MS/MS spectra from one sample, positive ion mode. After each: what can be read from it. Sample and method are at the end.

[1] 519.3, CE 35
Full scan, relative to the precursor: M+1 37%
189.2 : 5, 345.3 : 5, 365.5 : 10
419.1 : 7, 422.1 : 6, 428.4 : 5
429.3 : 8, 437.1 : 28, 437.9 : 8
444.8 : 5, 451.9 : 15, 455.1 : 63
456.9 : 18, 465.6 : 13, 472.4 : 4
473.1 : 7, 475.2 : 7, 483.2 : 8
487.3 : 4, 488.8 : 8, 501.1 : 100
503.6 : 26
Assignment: Ion formula probably C30H47O7+. The call may need more than this one scan. tR 1386 s.

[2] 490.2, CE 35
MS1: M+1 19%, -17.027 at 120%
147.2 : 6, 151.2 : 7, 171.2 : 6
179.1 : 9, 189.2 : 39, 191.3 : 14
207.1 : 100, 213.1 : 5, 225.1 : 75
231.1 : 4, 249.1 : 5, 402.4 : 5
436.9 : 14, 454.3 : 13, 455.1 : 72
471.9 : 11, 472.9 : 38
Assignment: Ion formula probably C22H36NO11+. The call may need more than this one scan. tR 1397 s.

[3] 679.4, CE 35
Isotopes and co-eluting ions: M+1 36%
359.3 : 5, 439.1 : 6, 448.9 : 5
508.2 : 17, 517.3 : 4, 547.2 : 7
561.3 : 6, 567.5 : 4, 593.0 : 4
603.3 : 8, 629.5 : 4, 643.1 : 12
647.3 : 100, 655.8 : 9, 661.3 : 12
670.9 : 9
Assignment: Ion formula probably C36H55O12+. The call may need more than this one scan. tR 1594 s.

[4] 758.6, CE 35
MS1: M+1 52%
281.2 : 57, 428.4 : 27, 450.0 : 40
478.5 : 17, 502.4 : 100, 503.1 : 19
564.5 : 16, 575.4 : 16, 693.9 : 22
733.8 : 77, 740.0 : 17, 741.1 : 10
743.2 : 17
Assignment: Ion formula probably C42H81NO8P+. The call may need more than this one scan. tR 1774 s.

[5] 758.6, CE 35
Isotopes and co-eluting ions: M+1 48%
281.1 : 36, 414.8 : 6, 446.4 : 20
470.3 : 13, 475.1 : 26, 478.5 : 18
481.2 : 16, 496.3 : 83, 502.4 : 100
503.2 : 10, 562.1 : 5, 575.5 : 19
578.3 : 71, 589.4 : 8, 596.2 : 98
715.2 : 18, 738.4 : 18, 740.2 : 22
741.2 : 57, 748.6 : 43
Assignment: Ion formula probably C42H81NO8P+. The call may need more than this one scan. tR 1850 s.

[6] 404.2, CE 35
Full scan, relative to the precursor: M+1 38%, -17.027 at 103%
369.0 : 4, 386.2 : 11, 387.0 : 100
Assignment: Ion formula probably C22H30NO6+. The call may need more than this one scan. tR 2178 s.

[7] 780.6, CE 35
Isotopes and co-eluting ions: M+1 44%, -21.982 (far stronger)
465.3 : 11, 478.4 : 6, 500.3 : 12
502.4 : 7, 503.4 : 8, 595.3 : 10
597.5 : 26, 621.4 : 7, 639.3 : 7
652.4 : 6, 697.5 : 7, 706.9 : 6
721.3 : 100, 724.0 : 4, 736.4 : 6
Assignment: Ion formula probably C44H79NO8P+. The call may need more than this one scan. tR 2399 s.

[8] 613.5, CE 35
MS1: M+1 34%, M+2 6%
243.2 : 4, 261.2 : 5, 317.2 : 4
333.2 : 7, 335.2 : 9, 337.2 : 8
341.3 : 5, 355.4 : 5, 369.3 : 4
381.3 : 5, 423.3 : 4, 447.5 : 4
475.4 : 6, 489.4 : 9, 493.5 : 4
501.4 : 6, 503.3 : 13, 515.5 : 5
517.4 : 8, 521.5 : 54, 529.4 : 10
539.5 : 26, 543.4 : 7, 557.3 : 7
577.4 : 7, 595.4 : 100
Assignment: Ion formula probably C39H65O5+. The call may need more than this one scan. tR 2636 s.

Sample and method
Organism listed for the study: Spinacia oleracea
MS platform: LTQ-FT (Thermo Fisher Scientific)
Run details: cultivar: Kurohaminstarland; organism: Spinacia oleracea; tissue: leaf
Study: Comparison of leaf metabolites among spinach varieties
